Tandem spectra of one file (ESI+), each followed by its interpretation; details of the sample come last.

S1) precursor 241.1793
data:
  223.169: 1000  # C14H23O2+
  205.158: 512  # C14H21O+
  205.122: 259
  187.148: 284  # C14H19+
  181.086: 179
  163.112: 174  # C11H15O+
  159.117: 208  # C12H15+
  149.132: 214  # C11H17+
  147.117: 143  # C11H15+
  145.101: 193  # C11H13+
  137.096: 270  # C9H13O+
  135.117: 203  # C10H15+
  133.101: 179
  125.096: 259  # C8H13O+
  121.101: 234  # C9H13+
  109.101: 268  # C8H13+
  107.085: 305  # C8H11+
  95.085: 410  # C7H11+
  93.070: 257  # C7H9+
  81.070: 315  # C6H9+
  76.040: 160
  71.049: 280  # C4H7O+
ID: C14H25O3+; most likely C14H24O3 as [M+H]+. No structure assigned. Confidence 0.75. Retention 200 s.

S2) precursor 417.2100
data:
  241.179: 217  # C14H25O3+
  224.165: 110
  223.169: 1000  # C14H23O2+
  205.159: 307  # C14H21O+
  189.090: 76  # C12H13O2+
  187.148: 80  # C14H19+
  183.138: 152  # C11H19O2+
  182.154: 90
  181.086: 621  # C10H13O3+
  163.075: 280  # C10H11O2+
  137.133: 112  # C10H17+
  137.096: 104  # C9H13O+
  135.117: 99  # C10H15+
  133.101: 56  # C10H13+
  125.096: 107  # C8H13O+
  121.101: 64  # C9H13+
  107.085: 91  # C8H11+
  95.086: 82  # C7H11+
  85.028: 156  # C4H5O2+
  81.070: 89  # C6H9+
  71.049: 101  # C4H7O+
  61.040: 122
ID: C20H33O9+; most likely C20H32O9 as [M+H]+. No structure assigned. Confidence 0.74. Retention 200 s.

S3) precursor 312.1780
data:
  312.180: 470  # C16H26NO5+ (precursor)
  253.106: 58  # C13H17O5+
  233.117: 37
  215.107: 18
  198.084: 27
  197.081: 135  # C10H13O4+
  169.086: 117  # C9H13O3+
  144.102: 45  # C7H14NO2+
  137.060: 52  # C8H9O2+
  135.117: 15
  133.101: 15
  123.080: 161  # C8H11O+
  119.085: 14
  109.065: 25
  107.085: 18
  105.070: 16
  93.070: 21
  86.032: 21
  85.028: 1000  # C4H5O2+
  81.070: 24
  61.040: 19
  60.081: 145  # C3H10N+
ID: Tentative composition C16H26NO5+. Confidence 0.74. Retention 201 s.

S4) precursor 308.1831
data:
  308.185: 560  # C17H26NO4+ (precursor)
  291.122: 72
  290.116: 99
  249.110: 447
  245.115: 81
  244.112: 164
  165.091: 160  # C10H13O2+
  147.080: 219  # C10H11O+
  141.127: 158  # C9H17O+
  137.059: 145  # C8H9O2+
  123.117: 275  # C9H15+
  119.085: 524  # C9H11+
  107.010: 48
  105.070: 58  # C8H9+
  93.070: 48  # C7H9+
  91.054: 75  # C7H7+
  88.039: 48  # C3H6NO2+
  85.028: 1000  # C4H5O2+
  81.070: 171  # C6H9+
  67.054: 64  # C5H7+
  60.081: 122  # C3H10N+
  59.050: 115  # C3H7O+
ID: C17H26NO4+; most likely C17H25NO4 as [M+H]+. No structure assigned. Confidence 0.73. Retention 202 s.

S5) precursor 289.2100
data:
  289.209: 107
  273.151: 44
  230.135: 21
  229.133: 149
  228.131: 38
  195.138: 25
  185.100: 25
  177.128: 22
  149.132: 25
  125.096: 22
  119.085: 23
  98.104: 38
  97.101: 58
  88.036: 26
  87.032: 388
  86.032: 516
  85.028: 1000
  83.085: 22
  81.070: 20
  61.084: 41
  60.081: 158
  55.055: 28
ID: Fragments with one fitting formula: 85.028 C4H5O2+, 60.081 C3H10N+. Possible markers: 85.028 (the acylcarnitine marker). Formula: undetermined. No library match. Retention 203 s.

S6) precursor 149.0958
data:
  149.096: 1000  # C10H13O+ (precursor)
  131.085: 333  # C10H11+
  126.055: 238
  121.101: 483  # C9H13+
  121.065: 77  # C8H9O+
  121.029: 61
  119.085: 47  # C9H11+
  108.044: 124
  107.085: 374  # C8H11+
  107.049: 77  # C7H7O+
  105.070: 275  # C8H9+
  105.033: 206  # C7H5O+
  95.049: 54  # C6H7O+
  93.070: 791  # C7H9+
  91.054: 215  # C7H7+
  90.037: 54
  86.060: 928
  81.070: 138  # C6H9+
  81.034: 82  # C5H5O+
  79.054: 470  # C6H7+
  67.055: 197  # C5H7+
  55.018: 69  # C3H3O+
ID: Composition C10H13O+; not identified further. Confidence 1.00. Retention 203 s.

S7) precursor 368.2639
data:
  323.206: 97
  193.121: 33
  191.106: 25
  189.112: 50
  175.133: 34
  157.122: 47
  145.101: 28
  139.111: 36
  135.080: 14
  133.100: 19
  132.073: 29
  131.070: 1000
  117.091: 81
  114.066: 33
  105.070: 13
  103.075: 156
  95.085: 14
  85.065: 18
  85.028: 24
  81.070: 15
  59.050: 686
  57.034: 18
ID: Formula candidates: C17H38NO7+, score 0.60. If right, neutral C17H34O7, [M+NH4]+. Under C17H38NO7+: peaks explained: 323.206 C15H31O7+, 189.112 C9H17O4+, 157.122 C9H17O2+, 131.070 C6H11O3+, 117.091 C6H13O2+, 103.075 C5H11O2+, 59.050 C3H7O+. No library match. Retention 204 s.

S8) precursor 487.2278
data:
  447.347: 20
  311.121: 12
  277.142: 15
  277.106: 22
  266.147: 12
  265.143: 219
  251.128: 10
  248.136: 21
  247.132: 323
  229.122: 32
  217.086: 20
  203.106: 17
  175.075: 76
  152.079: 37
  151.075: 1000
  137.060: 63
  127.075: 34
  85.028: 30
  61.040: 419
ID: Formula candidates: C22H35N2O10+, score 0.32. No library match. Retention 205 s.

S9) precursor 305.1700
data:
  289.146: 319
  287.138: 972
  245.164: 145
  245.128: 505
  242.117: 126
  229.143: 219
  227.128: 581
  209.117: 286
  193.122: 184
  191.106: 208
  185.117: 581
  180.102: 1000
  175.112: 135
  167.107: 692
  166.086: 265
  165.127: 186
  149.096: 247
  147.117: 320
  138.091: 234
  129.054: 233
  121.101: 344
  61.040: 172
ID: Fragments with one fitting formula: 165.127 C11H17O+, 149.096 C10H13O+, 147.117 C11H15+, 121.101 C9H13+. Formula: undetermined. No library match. Retention 205 s.

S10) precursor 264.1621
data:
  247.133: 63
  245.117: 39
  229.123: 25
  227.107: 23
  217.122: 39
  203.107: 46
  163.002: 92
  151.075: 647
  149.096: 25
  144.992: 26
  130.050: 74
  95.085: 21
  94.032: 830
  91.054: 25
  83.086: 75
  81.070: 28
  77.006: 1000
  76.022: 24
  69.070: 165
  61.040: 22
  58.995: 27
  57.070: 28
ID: Fragments with one fitting formula: 83.086 C6H11+, 69.070 C5H9+. Formula candidates: C12H26NO3S+, score 0.49. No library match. Retention 206 s.

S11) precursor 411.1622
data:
  411.161: 44  # C18H28NaO9+ (precursor)
  245.093: 65
  235.130: 1000  # C12H20NaO3+
  234.118: 85
  233.115: 53  # C12H18NaO3+
  217.144: 77  # C11H21O4+
  217.124: 113
  217.098: 40
  199.169: 84  # C12H23O2+
  171.138: 115  # C10H19O2+
  153.127: 112  # C10H17O+
  139.111: 62  # C9H15O+
  135.117: 48  # C10H15+
  131.085: 55  # C10H11+
  114.066: 80
  95.085: 41  # C7H11+
  93.070: 41  # C7H9+
  85.029: 63  # C4H5O2+
  83.085: 99  # C6H11+
  70.029: 119
  69.070: 44  # C5H9+
  61.040: 44
ID: Tentative composition C18H28NaO9+. Confidence 0.63. Retention 206 s.

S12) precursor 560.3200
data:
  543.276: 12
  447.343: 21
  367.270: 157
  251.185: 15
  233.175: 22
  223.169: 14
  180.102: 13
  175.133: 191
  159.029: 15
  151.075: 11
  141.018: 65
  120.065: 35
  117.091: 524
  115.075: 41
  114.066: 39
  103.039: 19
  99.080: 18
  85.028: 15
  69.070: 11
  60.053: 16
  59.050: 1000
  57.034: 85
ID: Formula candidates: C31H46NO8+, score 0.71. Under C31H46NO8+: fragment formulas: 367.270 C18H39O7+, 175.133 C9H19O3+, 141.018 C6H5O4+, 117.091 C6H13O2+, 115.075 C6H11O2+, 59.050 C3H7O+, 57.034 C3H5O+. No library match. Retention 208 s.

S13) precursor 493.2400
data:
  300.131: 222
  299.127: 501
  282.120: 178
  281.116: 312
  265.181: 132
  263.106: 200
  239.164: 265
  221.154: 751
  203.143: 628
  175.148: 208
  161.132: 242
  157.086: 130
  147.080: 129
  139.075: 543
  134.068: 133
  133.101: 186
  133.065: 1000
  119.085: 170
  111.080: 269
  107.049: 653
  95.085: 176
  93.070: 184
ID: Fragments with one fitting formula: 161.132 C12H17+, 133.101 C10H13+, 119.085 C9H11+, 107.049 C7H7O+, 95.085 C7H11+, 93.070 C7H9+. Formula: undetermined. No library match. Retention 208 s.

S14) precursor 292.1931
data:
  292.194: 161  # C14H30NO3S+ (precursor)
  275.167: 547  # C14H27O3S+
  257.160: 220
  257.137: 142
  229.125: 506  # C12H21O2S+
  215.146: 466  # C12H23OS+
  197.153: 282  # C12H21O2+
  179.143: 426  # C12H19O+
  161.132: 700  # C12H17+
  141.091: 600  # C8H13O2+
  137.132: 190  # C10H17+
  135.117: 158  # C10H15+
  133.101: 272  # C10H13+
  123.080: 259  # C8H11O+
  119.085: 235  # C9H11+
  113.096: 361  # C7H13O+
  105.070: 138  # C8H9+
  97.065: 191  # C6H9O+
  95.085: 1000  # C7H11+
  81.070: 461  # C6H9+
  71.049: 155  # C4H7O+
  67.054: 140  # C5H7+
ID: C14H30NO3S+; most likely C14H26O3S as [M+NH4]+. No structure assigned. This scan alone may not settle the call. Confidence 0.87. Retention 209 s.

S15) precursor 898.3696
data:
  458.202: 111  # C21H32NO10+
  447.347: 14
  405.155: 14
  291.086: 15
  266.146: 40
  265.143: 677  # C15H21O4+
  248.136: 38
  247.132: 504  # C15H19O3+
  229.122: 25
  175.075: 42  # C11H11O2+
  159.029: 15
  152.079: 35
  151.075: 1000  # C9H11O2+
  141.018: 74  # C6H5O4+
  127.075: 25
  85.028: 23
ID: C42H60NO20+; most likely C21H28O10 as [2M+NH4]+. No structure assigned. Another ion of the same compound would help confirm this. Confidence 0.79. Retention 209 s.

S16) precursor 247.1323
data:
  247.132: 342  # C15H19O3+ (precursor)
  229.122: 415  # C15H17O2+
  205.122: 88  # C13H17O2+
  203.106: 363  # C13H15O2+
  201.127: 61  # C14H17O+
  191.106: 76  # C12H15O2+
  187.148: 54
  187.112: 59  # C13H15O+
  172.066: 61
  171.063: 394
  170.060: 112
  163.003: 214
  151.075: 1000  # C9H11O2+
  144.992: 57
  129.066: 122
  109.064: 62  # C7H9O+
  91.054: 172  # C7H7+
  85.028: 77  # C4H5O2+
  84.960: 60
  84.044: 61
  81.070: 73  # C6H9+
  61.040: 112
ID: Composition C15H19O3+; not identified further. Confidence 1.00. Retention 209 s.
Structure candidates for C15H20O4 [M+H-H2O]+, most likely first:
Gamma-CEHC, Cc1c(O)cc2c(c1C)OC(C)(CCC(=O)O)CC2: 0.30
Cc1cc2c(c(C)c1O)CCC(C)(CCC(=O)O)O2: 0.06
Cc1cc(O)c(C)c2c1OC(C)(CCC(=O)O)CC2: 0.04
not listed: 0.60

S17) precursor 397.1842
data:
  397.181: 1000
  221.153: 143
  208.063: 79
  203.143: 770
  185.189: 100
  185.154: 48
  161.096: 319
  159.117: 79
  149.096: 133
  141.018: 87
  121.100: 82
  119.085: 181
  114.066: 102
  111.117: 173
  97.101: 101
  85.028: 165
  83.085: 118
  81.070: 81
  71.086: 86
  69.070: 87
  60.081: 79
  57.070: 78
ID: Neutral losses: C6H8O6 to 221.153. Fragments with one fitting formula: 159.117 C12H15+, 121.100 C9H13+, 119.085 C9H11+, 114.066 C4H8N3O+, 111.117 C8H15+, 97.101 C7H13+, 85.028 C4H5O2+, 83.085 C6H11+, 81.070 C6H9+, 71.086 C5H11+, 69.070 C5H9+, 60.081 C3H10N+, 57.070 C4H9+. Possible markers: 85.028 (the acylcarnitine marker). Formula: undetermined. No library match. Retention 210 s.

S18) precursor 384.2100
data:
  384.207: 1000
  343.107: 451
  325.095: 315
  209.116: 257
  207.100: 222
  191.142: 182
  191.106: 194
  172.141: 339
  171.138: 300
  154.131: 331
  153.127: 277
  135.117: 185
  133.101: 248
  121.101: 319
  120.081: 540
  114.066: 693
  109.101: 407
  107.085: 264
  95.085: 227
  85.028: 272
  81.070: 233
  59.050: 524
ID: Fragments with one fitting formula: 171.138 C10H19O2+, 153.127 C10H17O+, 135.117 C10H15+, 133.101 C10H13+, 121.101 C9H13+, 120.081 C8H10N+, 109.101 C8H13+, 107.085 C8H11+, 95.085 C7H11+, 85.028 C4H5O2+, 81.070 C6H9+, 59.050 C3H7O+. Possible markers: 120.081 (phenylalanine immonium). Formula: undetermined. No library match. Retention 210 s.

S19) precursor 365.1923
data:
  365.193: 567  # C16H33N2O3S2+ (precursor)
  318.191: 25
  317.189: 255  # C15H29N2O3S+
  302.159: 70  # C15H28NOS2+
  269.187: 32
  255.160: 28
  254.157: 305  # C14H24NOS+
  220.090: 38
  219.087: 795  # C10H19OS2+
  206.154: 58  # C13H20NO+
  171.084: 480  # C9H15OS+
  153.127: 31
  147.113: 108  # C6H15N2O2+
  135.117: 48  # C10H15+
  130.086: 197  # C6H12NO2+
  129.102: 39
  123.080: 743  # C8H11O+
  107.086: 30
  95.085: 122  # C7H11+
  84.081: 1000  # C5H10N+
  81.070: 28
  61.011: 25
ID: C16H33N2O3S2+; most likely C16H32N2O3S2 as [M+H]+. No structure assigned. Confidence 0.78. Retention 210 s.
Structure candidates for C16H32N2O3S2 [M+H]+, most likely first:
CSCCC(CCCCC(=O)NCCCCC(N)C(=O)O)SC (in silico): 0.18
not listed: 0.82

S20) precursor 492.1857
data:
  447.346: 41
  300.131: 76
  299.127: 818  # C18H19O4+
  282.120: 54
  281.116: 590  # C18H17O3+
  263.106: 297  # C18H15O2+
  245.152: 31
  245.096: 62  # C18H13O+
  235.112: 33
  221.153: 33
  161.133: 37
  159.080: 37
  149.060: 112  # C9H9O2+
  145.065: 65  # C10H9O+
  141.018: 29
  134.068: 40
  133.065: 1000  # C9H9O+
  121.028: 28
  107.049: 470  # C7H7O+
  85.028: 31
  81.070: 26
  61.040: 33
ID: Tentatively Enterolactone 3''-glucuronide, O=C1OCC(Cc2cccc(OC3OC(C(=O)O)C(O)C(O)C3O)c2)C1Cc1cccc(O)c1 or a related isomer (C24H26O10, [M+NH4]+). Confidence 0.52. Retention 211 s.
Structure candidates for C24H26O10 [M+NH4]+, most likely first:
Enterolactone 3''-glucuronide, O=C1OCC(Cc2cccc(OC3OC(C(=O)O)C(O)C(O)C3O)c2)C1Cc1cccc(O)c1: 0.26
Enterolactone 3'-glucuronide, O=C1OCC(Cc2cccc(O)c2)C1Cc1cccc(OC2OC(C(=O)O)C(O)C(O)C2O)c1: 0.24
not listed: 0.50

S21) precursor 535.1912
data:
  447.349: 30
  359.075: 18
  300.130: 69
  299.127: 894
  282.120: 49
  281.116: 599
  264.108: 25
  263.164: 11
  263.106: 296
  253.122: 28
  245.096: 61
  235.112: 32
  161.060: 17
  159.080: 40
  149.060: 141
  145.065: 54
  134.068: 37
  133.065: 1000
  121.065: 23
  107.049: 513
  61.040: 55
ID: Formula candidates: C25H31N2O11+, score 0.31. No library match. Retention 211 s.

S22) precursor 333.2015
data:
  333.201: 593  # C15H29N2O6+ (precursor)
  286.200: 31
  274.128: 25
  227.128: 53  # C12H19O4+
  144.102: 94  # C7H14NO2+
  141.091: 27
  129.118: 52
  128.115: 100
  127.112: 169  # C8H15O+
  125.096: 57  # C8H13O+
  111.108: 70
  110.104: 225
  109.101: 333  # C8H13+
  97.101: 26
  95.085: 27
  86.032: 36
  85.028: 1000  # C4H5O2+
  83.086: 24
  81.070: 36
  68.058: 48
  67.054: 136  # C5H7+
  60.081: 213  # C3H10N+
ID: Tentative composition C15H29N2O6+. Confidence 0.67. Retention 211 s.

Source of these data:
Sample origin: Homo sapiens
MS platform: Q Exactive
Preparation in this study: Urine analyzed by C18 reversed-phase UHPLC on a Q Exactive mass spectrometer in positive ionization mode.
Sample metadata: clinical group: type 1 diabetes; method: C18 RP-UHPLC positive mode, Q Exactive; material: urine
Title: SEED Grants - - Urine
Repository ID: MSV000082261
